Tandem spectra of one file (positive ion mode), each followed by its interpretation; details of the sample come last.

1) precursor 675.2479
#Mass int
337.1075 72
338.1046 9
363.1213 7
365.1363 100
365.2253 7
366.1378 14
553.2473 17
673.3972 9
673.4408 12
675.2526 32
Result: Tentative formulas, best first: C30H43O17+ 0.38. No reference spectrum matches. Observed at 4.2 min.

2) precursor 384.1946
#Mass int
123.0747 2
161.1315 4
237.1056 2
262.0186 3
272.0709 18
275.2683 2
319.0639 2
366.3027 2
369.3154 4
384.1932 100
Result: Ion formula probably C24H27NNaO2+. A better scan would help confirm this. Observed at 5.2 min.

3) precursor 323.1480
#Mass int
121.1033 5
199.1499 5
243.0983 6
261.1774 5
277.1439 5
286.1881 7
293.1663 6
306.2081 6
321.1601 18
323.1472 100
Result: Precursor loses CH2O2 to 277.1439. No formula scored well. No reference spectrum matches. Observed at 3.0 min.

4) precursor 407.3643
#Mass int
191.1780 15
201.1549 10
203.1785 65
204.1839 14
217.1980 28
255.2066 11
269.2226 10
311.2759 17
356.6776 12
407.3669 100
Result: Composition C30H47+; not identified further. A better scan would help confirm this. Observed at 6.4 min.

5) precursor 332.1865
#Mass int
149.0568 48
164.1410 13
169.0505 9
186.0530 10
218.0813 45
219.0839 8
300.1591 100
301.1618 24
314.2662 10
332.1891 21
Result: Ion formula probably C19H26NO4+. A better scan would help confirm this. Observed at 3.5 min.
Assigned peaks: 164.1410 = C11H18N+ | 169.0505 = C8H9O4+ | 186.0530 = C11H8NO2+ | 218.0813 = C12H12NO3+ | 300.1591 = C18H22NO3+ (loss of CH4O)

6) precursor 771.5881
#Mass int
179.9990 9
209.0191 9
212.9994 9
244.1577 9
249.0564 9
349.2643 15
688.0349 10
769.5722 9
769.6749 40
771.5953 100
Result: Ion formula probably C44H84O8P+. This ion alone may not settle the call. Observed at 7.3 min.

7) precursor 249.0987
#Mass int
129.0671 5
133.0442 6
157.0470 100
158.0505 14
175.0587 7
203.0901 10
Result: Ion formula probably C10H17O7+. A better scan would help confirm this. Some main peaks are unassigned, so the spectrum may be mixed. Observed at 2.6 min.

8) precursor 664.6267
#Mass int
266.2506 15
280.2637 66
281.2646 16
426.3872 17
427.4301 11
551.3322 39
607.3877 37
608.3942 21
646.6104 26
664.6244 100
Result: Ion formula probably C42H82NO4+. Observed at 7.2 min.

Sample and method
Species: Homo sapiens
Acquired on: maXis
Material: skin
Clinical group: healthy
Project: DrugMetabolism
